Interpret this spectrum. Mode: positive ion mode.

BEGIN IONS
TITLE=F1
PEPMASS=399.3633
97.061 8
131.082 6
131.984 5
147.113 17
151.111 11 C10H15O+
151.144 6
159.115 11 C12H15+
173.132 8 C13H17+
177.134 11
199.070 6
199.151 6
201.162 11 C15H21+
205.196 7 C15H25+
213.165 9
241.194 10 C18H25+
255.213 10
273.258 9 C20H33+
301.289 7 C22H37+
311.276 7
339.301 11 C25H39+
365.322 6 C27H41+
377.987 9
381.353 69 C28H45+
382.350 20
384.334 17
395.986 6
397.350 20
399.364 100 C28H47O+ precursor
END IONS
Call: Best ion formula, uncertain: C28H47O+. tR 350 s.
Candidates for C28H46O [M+H]+, with the chance of each: fecosterol, C=C(CCC(C)C1CCC2C3=C(CCC21C)C1(C)CCC(O)CC1CC3)C(C)C: 18%; ergosta-5,7-dien-3betabeta-ol, CC(C)C(C)CCC(C)C1CCC2C3=CC=C4CC(O)CCC4(C)C3CCC21C: 15%; CC(C)C(C)CCC(C)C1CC=C2C3=CCC4CC(O)CCC4(C)C3CCC21C: 8%; CCC(CCCC(C)C)C1CCC2C3=CC=C4CC(O)CCC4(C)C3CCC21C: 5%; none of these: 54%

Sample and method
Organism or sample type: Homo sapiens
Instrument: maXis
Study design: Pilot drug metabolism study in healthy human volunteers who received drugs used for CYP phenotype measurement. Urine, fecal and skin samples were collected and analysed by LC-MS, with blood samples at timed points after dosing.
Material: skin
Clinical group: healthy
Project: DrugMetabolism
Keywords: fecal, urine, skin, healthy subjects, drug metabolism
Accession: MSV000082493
